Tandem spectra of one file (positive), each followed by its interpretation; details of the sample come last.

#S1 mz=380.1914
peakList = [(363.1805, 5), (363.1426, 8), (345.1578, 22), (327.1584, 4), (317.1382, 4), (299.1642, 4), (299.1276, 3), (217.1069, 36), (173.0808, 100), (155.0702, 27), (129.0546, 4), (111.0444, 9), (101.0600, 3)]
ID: Likely O=C(O)CCCCC(=O)OCCOCCOC(=O)CCCCC(=O)O (C16H26O9, [M+NH4]+). Likely class: Carboxylic acids and derivatives. RT = 5.6 min.
Ranked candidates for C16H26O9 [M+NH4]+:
0.77 O=C(O)CCCCC(=O)OCCOCCOC(=O)CCCCC(=O)O
0.23 other
Fragment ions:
217.1069 C10H17O5+ from *CCOCCOC(=O)CCCCC(=O)O
173.0808 C8H13O4+ from *CCOC(=O)CCCCC(=O)O
155.0702 C8H11O3+
111.0444 C6H7O2+

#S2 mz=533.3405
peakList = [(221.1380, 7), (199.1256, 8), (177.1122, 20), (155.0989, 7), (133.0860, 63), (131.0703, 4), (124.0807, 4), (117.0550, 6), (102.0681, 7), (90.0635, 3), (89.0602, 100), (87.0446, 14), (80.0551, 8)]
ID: Fragments with one fitting formula: 133.0860 C6H13O3+, 117.0550 C5H9O3+, 89.0602 C4H9O2+, 87.0446 C4H7O2+. Commonly read as 133.0860 (polyethylene glycol unit), 89.0602 (polyethylene glycol unit), though other structures fit. No confident formula. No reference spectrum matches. RT = 5.6 min

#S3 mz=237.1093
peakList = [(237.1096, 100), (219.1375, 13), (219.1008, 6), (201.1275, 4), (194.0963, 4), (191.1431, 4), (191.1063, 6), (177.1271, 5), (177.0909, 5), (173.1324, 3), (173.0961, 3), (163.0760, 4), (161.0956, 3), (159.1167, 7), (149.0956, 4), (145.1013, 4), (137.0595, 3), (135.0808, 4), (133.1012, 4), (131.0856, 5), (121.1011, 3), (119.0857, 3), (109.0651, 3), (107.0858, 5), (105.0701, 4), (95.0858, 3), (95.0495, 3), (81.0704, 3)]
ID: Ion formula probably C11H18NaO4+. RT = 5.7 min.
Fragment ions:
237.1096 C11H18NaO4+ precursor
177.0909 C11H13O2+ (loss of H5NaO2)
163.0760 C10H11O2+ (loss of CH7NaO2)
161.0956 C11H13O+ (loss of H5NaO3)
149.0956 C10H13O+ (loss of CH5NaO3)
145.1013 C11H13+ (loss of H5NaO4)
137.0595 C8H9O2+ (loss of C3H9NaO2)
135.0808 C9H11O+ (loss of C2H7NaO3)
133.1012 C10H13+ (loss of CH5NaO4)
131.0856 C10H11+ (loss of CH7NaO4)
121.1011 C9H13+ (loss of C2H5NaO4)
119.0857 C9H11+ (loss of C2H7NaO4)
109.0651 C7H9O+ (loss of C4H9NaO3)
107.0858 C8H11+ (loss of C3H7NaO4)
105.0701 C8H9+ (loss of C3H9NaO4)
95.0858 C7H11+ (loss of C4H7NaO4)
95.0495 C6H7O+ (loss of C5H11NaO3)
81.0704 C6H9+ (loss of C5H9NaO4)

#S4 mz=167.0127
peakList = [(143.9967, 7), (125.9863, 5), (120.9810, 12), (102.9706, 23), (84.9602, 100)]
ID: Reads as inorganic or metal-containing ion. RT = 5.8 min

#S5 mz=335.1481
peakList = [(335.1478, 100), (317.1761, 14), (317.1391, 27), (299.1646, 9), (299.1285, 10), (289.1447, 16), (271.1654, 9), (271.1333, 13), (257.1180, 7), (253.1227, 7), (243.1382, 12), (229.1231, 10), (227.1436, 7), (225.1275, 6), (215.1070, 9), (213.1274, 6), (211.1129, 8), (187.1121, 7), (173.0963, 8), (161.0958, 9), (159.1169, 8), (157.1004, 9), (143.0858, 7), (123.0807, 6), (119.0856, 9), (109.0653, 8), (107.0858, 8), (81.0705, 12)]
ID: Likely formula C18H22O6 ([M+H]+, ion C18H23O6+). RT = 5.5 min.
Fragment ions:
335.1478 C18H23O6+ precursor
317.1391 C18H21O5+ (loss of H2O)
299.1285 C18H19O4+ (loss of 2 H2O)
289.1447 C17H21O4+ (loss of CH2O2)
271.1333 C17H19O3+ (loss of CH2O2 + H2O)
257.1180 C16H17O3+ (loss of C2H6O3)
253.1227 C17H17O2+ (loss of CH6O4)
243.1382 C16H19O2+ (loss of C2H4O4)
229.1231 C15H17O2+ (loss of C3H6O4)
227.1436 C16H19O+ (loss of C2H4O5)
225.1275 C16H17O+ (loss of C2H6O5)
215.1070 C14H15O2+ (loss of C4H8O4)
213.1274 C15H17O+ (loss of C3H6O5)
211.1129 C15H15O+ (loss of C3H8O5)
187.1121 C13H15O+ (loss of C5H8O5)
173.0963 C12H13O+ (loss of C6H10O5)
161.0958 C11H13O+ (loss of C7H10O5)
159.1169 C12H15+ (loss of C6H8O6)
143.0858 C11H11+ (loss of C7H12O6)
123.0807 C8H11O+
119.0856 C9H11+
109.0653 C7H9O+
107.0858 C8H11+
81.0705 C6H9+

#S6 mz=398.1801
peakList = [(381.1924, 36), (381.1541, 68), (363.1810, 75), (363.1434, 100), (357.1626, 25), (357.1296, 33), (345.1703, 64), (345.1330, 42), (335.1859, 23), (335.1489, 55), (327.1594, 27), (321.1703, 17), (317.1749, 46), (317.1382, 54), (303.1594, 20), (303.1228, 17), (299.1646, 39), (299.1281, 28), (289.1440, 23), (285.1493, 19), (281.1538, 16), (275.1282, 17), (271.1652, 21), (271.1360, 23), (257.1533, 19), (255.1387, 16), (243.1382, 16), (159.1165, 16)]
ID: Likely formula C19H24O8 ([M+NH4]+, ion C19H28NO8+). RT = 5.9 min.
Fragment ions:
381.1541 C19H25O8+ (loss of NH3)
345.1330 C19H21O6+ (loss of 2 H2O + NH3)
335.1489 C18H23O6+ (loss of CH5NO2)
321.1703 C18H25O5+ (loss of CH3NO3)
317.1382 C18H21O5+ (loss of CH7NO3)
303.1594 C18H23O4+ (loss of CH5NO4)
303.1228 C17H19O5+ (loss of C2H9NO3)
299.1281 C18H19O4+ (loss of CH9NO4)
289.1440 C17H21O4+ (loss of C2H7NO4)
285.1493 C18H21O3+ (loss of CH7NO5)
275.1282 C16H19O4+ (loss of C3H9NO4)
255.1387 C17H19O2+ (loss of C2H9NO6)
243.1382 C16H19O2+ (loss of C3H9NO6)
159.1165 C12H15+

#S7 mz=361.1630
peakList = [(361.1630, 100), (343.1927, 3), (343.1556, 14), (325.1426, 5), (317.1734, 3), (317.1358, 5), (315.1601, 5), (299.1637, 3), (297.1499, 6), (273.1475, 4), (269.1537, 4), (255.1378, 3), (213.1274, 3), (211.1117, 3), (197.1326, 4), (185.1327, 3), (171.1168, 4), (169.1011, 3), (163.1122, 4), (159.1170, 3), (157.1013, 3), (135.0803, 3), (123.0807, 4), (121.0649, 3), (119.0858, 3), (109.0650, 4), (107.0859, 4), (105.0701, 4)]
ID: Precursor loses 2 H2O to 325.1426, CO2 to 317.1734, C6H8O6 to 185.1327. Fragments with one fitting formula: 171.1168 C13H15+, 169.1011 C13H13+, 163.1122 C11H15O+, 159.1170 C12H15+, 157.1013 C12H13+, 123.0807 C8H11O+, 121.0649 C8H9O+, 119.0858 C9H11+, 109.0650 C7H9O+, 107.0859 C8H11+, 105.0701 C8H9+. No confident formula. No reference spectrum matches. RT = 5.7 min

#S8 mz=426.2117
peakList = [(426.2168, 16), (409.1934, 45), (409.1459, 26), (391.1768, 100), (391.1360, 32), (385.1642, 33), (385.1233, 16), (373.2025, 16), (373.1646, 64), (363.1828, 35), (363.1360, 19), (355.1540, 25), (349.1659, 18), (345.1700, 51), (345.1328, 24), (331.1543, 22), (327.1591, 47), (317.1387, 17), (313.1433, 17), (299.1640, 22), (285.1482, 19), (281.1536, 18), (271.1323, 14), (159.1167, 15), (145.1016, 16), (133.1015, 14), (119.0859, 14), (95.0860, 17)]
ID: Likely formula C21H28O8 ([M+NH4]+, ion C21H32NO8+). A better scan would help confirm this. RT = 5.8 min.
Fragment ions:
426.2168 C21H32NO8+ precursor
391.1768 C21H27O7+ (loss of H2O + NH3)
373.1646 C21H25O6+ (loss of 2 H2O + NH3)
355.1540 C21H23O5+ (loss of H9NO3)
349.1659 C19H25O6+ (loss of C2H7NO2)
345.1700 C20H25O5+ (loss of CH7NO3)
331.1543 C19H23O5+ (loss of C2H9NO3)
327.1591 C20H23O4+ (loss of CH9NO4)
317.1387 C18H21O5+ (loss of C3H11NO3)
313.1433 C19H21O4+ (loss of C2H11NO4)
299.1640 C19H23O3+ (loss of C2H9NO5)
281.1536 C19H21O2+ (loss of C2H11NO6)
159.1167 C12H15+
145.1016 C11H13+
133.1015 C10H13+
119.0859 C9H11+
95.0860 C7H11+

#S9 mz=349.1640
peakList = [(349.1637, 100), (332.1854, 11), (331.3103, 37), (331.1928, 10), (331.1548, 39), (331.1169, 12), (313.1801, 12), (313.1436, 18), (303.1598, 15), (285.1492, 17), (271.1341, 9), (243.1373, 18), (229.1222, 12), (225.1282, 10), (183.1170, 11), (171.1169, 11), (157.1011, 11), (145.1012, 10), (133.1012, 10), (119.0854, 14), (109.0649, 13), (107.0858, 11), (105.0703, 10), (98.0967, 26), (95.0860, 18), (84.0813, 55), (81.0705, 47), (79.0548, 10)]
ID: Precursor loses H2O to 331.1548, 2 H2O to 313.1436, CH2O2 to 303.1598, CH2O2 + H2O to 285.1492. Fragments with one fitting formula: 171.1169 C13H15+, 157.1011 C12H13+, 145.1012 C11H13+, 133.1012 C10H13+, 119.0854 C9H11+, 109.0649 C7H9O+, 107.0858 C8H11+, 105.0703 C8H9+, 98.0967 C6H12N+, 95.0860 C7H11+, 84.0813 C5H10N+, 81.0705 C6H9+, 79.0548 C6H7+. Commonly read as 84.0813 (lysine or pipecolate immonium), though other structures fit. No confident formula. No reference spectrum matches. RT = 5.6 min

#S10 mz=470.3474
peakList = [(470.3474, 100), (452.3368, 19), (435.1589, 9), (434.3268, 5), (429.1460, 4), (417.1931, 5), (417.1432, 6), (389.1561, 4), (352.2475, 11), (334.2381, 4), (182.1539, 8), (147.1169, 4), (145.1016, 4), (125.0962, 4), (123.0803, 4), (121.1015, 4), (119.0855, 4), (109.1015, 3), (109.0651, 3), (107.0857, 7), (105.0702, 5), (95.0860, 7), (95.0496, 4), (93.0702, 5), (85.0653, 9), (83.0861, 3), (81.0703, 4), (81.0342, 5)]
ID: [M+H]+ of C26H47NO6; a weak lead is CCCCC(O)C(O)C=CC=C(CCCCC1NC(C)CCCC1CC(=O)O)CC(O)CO or something close to it. RT = 5.5 min.
Ranked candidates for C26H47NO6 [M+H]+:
0.34 CCCCC(O)C(O)C=CC=C(CCCCC1NC(C)CCCC1CC(=O)O)CC(O)CO
0.66 other
Fragment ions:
470.3474 C26H48NO6+ precursor
452.3368 C26H46NO5+ (loss of H2O)
434.3268 C26H44NO4+ (loss of 2 H2O)
182.1539 C11H20NO+
147.1169 C11H15+
145.1016 C11H13+
125.0962 C8H13O+
123.0803 C8H11O+
121.1015 C9H13+
119.0855 C9H11+
109.1015 C8H13+
109.0651 C7H9O+
107.0857 C8H11+
105.0702 C8H9+
95.0860 C7H11+
95.0496 C6H7O+
93.0702 C7H9+
85.0653 C5H9O+
83.0861 C6H11+
81.0703 C6H9+
81.0342 C5H5O+

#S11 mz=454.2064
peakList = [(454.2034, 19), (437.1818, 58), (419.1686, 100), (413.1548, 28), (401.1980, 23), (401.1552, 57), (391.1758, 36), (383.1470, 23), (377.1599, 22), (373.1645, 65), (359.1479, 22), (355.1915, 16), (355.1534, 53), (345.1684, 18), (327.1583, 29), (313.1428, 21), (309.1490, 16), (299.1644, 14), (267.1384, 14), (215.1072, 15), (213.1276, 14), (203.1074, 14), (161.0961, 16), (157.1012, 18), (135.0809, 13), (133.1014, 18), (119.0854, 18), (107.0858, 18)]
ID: Likely formula C22H28O9 ([M+NH4]+, ion C22H32NO9+). RT = 5.5 min.
Fragment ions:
454.2034 C22H32NO9+ precursor
437.1818 C22H29O9+ (loss of NH3)
391.1758 C21H27O7+ (loss of CH5NO2)
377.1599 C20H25O7+ (loss of C2H7NO2)
373.1645 C21H25O6+ (loss of CH7NO3)
309.1490 C20H21O3+ (loss of C2H11NO6)
299.1644 C19H23O3+ (loss of C3H9NO6)
215.1072 C14H15O2+
213.1276 C15H17O+
203.1074 C13H15O2+
161.0961 C11H13O+
157.1012 C12H13+
135.0809 C9H11O+
133.1014 C10H13+
119.0854 C9H11+
107.0858 C8H11+

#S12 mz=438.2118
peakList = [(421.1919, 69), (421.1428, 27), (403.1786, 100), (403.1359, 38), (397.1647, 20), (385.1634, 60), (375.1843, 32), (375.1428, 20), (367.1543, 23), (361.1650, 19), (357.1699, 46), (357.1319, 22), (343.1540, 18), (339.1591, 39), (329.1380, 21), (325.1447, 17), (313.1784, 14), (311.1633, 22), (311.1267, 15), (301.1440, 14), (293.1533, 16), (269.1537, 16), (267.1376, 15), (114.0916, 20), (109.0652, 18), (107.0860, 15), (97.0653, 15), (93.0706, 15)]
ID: Ion formula probably C22H32NO8+. This ion alone may not settle the call. RT = 5.6 min

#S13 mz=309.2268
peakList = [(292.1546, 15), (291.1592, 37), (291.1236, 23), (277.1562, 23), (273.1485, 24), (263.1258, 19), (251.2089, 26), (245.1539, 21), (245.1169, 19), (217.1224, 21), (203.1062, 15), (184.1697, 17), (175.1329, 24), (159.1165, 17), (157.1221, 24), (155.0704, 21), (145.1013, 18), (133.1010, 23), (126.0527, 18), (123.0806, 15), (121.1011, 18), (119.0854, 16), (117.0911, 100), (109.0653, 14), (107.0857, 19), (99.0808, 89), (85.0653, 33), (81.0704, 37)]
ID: Likely formula C15H32O6 ([M+H]+, ion C15H33O6+). RT = 5.6 min.
Ranked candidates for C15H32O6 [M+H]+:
0.08 1-[2,2-bis(2-hydroxypropoxymethyl)butoxy]propan-2-ol, CCC(COCC(C)O)(COCC(C)O)COCC(C)O
0.07 3-[2,2-bis(3-hydroxypropoxymethyl)butoxy]propan-1-ol, CCC(COCCCO)(COCCCO)COCCCO
0.85 other
Fragment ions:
175.1329 C9H19O3+ (loss of C6H14O3)
159.1165 C12H15+ (loss of C3H18O6)
157.1221 C9H17O2+ (loss of C6H16O4)
155.0704 C8H11O3+ (loss of C7H22O3)
145.1013 C11H13+ (loss of C4H20O6)
133.1010 C10H13+ (loss of C5H20O6)
123.0806 C8H11O+ (loss of C7H22O5)
121.1011 C9H13+ (loss of C6H20O6)
119.0854 C9H11+ (loss of C6H22O6)
117.0911 C6H13O2+ (loss of C9H20O4)
109.0653 C7H9O+
107.0857 C8H11+
99.0808 C6H11O+
85.0653 C5H9O+
81.0704 C6H9+

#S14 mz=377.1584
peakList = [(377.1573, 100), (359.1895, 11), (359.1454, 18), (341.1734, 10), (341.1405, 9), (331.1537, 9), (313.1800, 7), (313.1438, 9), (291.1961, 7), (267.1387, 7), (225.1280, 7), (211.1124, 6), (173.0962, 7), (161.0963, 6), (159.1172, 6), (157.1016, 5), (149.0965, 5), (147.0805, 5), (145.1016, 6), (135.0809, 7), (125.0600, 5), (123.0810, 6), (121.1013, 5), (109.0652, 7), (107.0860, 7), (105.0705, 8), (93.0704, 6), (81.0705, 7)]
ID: Precursor loses CH2O2 to 331.1537, CH2O2 + H2O to 313.1438. Fragments with one fitting formula: 159.1172 C12H15+, 157.1016 C12H13+, 149.0965 C10H13O+, 145.1016 C11H13+, 135.0809 C9H11O+, 125.0600 C7H9O2+, 123.0810 C8H11O+, 121.1013 C9H13+, 109.0652 C7H9O+, 107.0860 C8H11+, 105.0705 C8H9+, 93.0704 C7H9+, 81.0705 C6H9+. No confident formula. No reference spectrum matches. RT = 5.7 min

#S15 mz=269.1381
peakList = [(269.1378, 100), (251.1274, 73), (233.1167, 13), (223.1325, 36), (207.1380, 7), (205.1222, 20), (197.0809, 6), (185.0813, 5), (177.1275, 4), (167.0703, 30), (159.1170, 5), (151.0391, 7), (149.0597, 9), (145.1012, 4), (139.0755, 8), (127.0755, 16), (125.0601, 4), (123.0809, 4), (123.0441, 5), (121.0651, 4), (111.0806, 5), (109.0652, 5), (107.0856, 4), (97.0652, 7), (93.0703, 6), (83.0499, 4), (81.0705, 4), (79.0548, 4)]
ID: Likely formula C14H20O5 ([M+H]+, ion C14H21O5+). RT = 5.5 min.
Fragment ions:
269.1378 C14H21O5+ precursor
223.1325 C13H19O3+ (loss of CH2O2)
207.1380 C13H19O2+ (loss of CH2O3)
205.1222 C13H17O2+ (loss of CH2O2 + H2O)
197.0809 C10H13O4+ (loss of C4H8O)
185.0813 C9H13O4+ (loss of C5H8O)
177.1275 C12H17O+ (loss of C2H4O4)
167.0703 C9H11O3+ (loss of C5H10O2)
159.1170 C12H15+ (loss of C2H6O5)
151.0391 C8H7O3+ (loss of C6H14O2)
149.0597 C9H9O2+ (loss of C5H12O3)
145.1012 C11H13+ (loss of C3H8O5)
139.0755 C8H11O2+ (loss of C6H10O3)
127.0755 C7H11O2+ (loss of C7H10O3)
125.0601 C7H9O2+ (loss of C7H12O3)
123.0809 C8H11O+ (loss of C6H10O4)
123.0441 C7H7O2+ (loss of C7H14O3)
121.0651 C8H9O+ (loss of C6H12O4)
111.0806 C7H11O+ (loss of C7H10O4)
109.0652 C7H9O+ (loss of C7H12O4)
107.0856 C8H11+ (loss of C6H10O5)
97.0652 C6H9O+ (loss of C8H12O4)
93.0703 C7H9+ (loss of C7H12O5)
83.0499 C5H7O+ (loss of C9H14O4)
81.0705 C6H9+ (loss of C8H12O5)
79.0548 C6H7+ (loss of C8H14O5)

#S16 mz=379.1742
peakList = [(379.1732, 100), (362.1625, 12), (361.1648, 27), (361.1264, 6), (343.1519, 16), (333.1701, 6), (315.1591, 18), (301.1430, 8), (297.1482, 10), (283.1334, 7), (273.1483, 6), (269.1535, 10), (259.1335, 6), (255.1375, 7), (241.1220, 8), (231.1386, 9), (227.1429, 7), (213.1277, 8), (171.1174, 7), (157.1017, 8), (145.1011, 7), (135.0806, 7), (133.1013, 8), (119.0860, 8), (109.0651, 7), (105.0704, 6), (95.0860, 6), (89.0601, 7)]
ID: Precursor loses H2O to 361.1648, CH2O2 to 333.1701, CH2O2 + H2O to 315.1591. Fragments with one fitting formula: 171.1174 C13H15+, 157.1017 C12H13+, 145.1011 C11H13+, 135.0806 C9H11O+, 133.1013 C10H13+, 119.0860 C9H11+, 109.0651 C7H9O+, 105.0704 C8H9+, 95.0860 C7H11+, 89.0601 C4H9O2+. Commonly read as 89.0601 (polyethylene glycol unit), though other structures fit. No confident formula. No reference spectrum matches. RT = 5.8 min

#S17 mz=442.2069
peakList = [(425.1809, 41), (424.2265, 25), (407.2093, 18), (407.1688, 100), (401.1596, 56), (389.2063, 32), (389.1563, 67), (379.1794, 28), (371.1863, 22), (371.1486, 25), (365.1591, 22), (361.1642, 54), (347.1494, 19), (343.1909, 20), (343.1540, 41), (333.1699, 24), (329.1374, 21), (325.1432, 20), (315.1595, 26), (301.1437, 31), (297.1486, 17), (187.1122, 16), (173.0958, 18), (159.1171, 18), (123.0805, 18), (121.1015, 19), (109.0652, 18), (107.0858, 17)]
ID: The ion is C21H32NO9+. Likely class: Prenol lipids. RT = 5.7 min.
Fragment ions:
425.1809 C21H29O9+ (loss of NH3)
389.2063 C18H31NO8+•
371.1486 C21H23O6+ (loss of H9NO3)
347.1494 C19H23O6+ (loss of C2H9NO3)
343.1540 C20H23O5+ (loss of CH9NO4)
333.1699 C19H25O5+ (loss of C2H7NO4)
325.1432 C20H21O4+ (loss of CH11NO5)
315.1595 C19H23O4+ (loss of C2H9NO5)
301.1437 C18H21O4+ (loss of C3H11NO5)
297.1486 C19H21O3+ (loss of C2H11NO6)
187.1122 C13H15O+
173.0958 C12H13O+
159.1171 C12H15+
123.0805 C8H11O+
121.1015 C9H13+
109.0652 C7H9O+
107.0858 C8H11+

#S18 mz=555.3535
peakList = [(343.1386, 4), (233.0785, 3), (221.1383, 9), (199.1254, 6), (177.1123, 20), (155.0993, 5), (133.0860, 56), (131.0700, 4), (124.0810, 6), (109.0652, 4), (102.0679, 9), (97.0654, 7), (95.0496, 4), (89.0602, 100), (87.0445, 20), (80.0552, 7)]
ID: Fragments with one fitting formula: 133.0860 C6H13O3+, 97.0654 C6H9O+, 89.0602 C4H9O2+, 87.0445 C4H7O2+. Commonly read as 133.0860 (polyethylene glycol unit), 89.0602 (polyethylene glycol unit), though other structures fit. Tentative formulas, best first: C30H51O9+, score 0.36. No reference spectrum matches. RT = 5.7 min

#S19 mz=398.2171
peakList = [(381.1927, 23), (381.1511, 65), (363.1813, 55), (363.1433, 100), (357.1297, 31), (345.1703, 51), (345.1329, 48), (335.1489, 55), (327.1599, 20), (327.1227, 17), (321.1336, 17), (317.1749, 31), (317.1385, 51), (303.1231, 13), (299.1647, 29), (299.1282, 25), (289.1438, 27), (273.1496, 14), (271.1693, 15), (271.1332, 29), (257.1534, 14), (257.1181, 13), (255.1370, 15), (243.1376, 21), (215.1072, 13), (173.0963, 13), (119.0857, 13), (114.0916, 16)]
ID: Likely formula C20H28O7 ([M+NH4]+, ion C20H32NO7+). RT = 5.5 min.
Fragment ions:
381.1927 C20H29O7+ (loss of NH3)
363.1813 C20H27O6+ (loss of H2O + NH3)
345.1703 C20H25O5+ (loss of 2 H2O + NH3)
335.1489 C18H23O6+ (loss of C2H9NO)
327.1599 C20H23O4+ (loss of H9NO3)
321.1336 C17H21O6+ (loss of C3H11NO)
317.1749 C19H25O4+ (loss of CH7NO3)
317.1385 C18H21O5+ (loss of C2H11NO2)
303.1231 C17H19O5+ (loss of C3H13NO2)
299.1647 C19H23O3+ (loss of CH9NO4)
299.1282 C18H19O4+ (loss of C2H13NO3)
289.1438 C17H21O4+ (loss of C3H11NO3)
273.1496 C17H21O3+ (loss of C3H11NO4)
271.1693 C18H23O2+ (loss of C2H9NO5)
271.1332 C17H19O3+ (loss of C3H13NO4)
257.1534 C17H21O2+ (loss of C3H11NO5)
215.1072 C14H15O2+ (loss of C6H17NO5)
173.0963 C12H13O+
119.0857 C9H11+

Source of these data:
Source given for the study: environmental samples
Instrument: Q Exactive
Preparation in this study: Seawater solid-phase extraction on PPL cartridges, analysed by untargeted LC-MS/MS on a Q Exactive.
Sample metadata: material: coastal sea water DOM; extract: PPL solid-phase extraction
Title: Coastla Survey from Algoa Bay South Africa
Keywords: DOM, South Africa, Algoa Bay, Environmental Metabolomics, NTS
Repository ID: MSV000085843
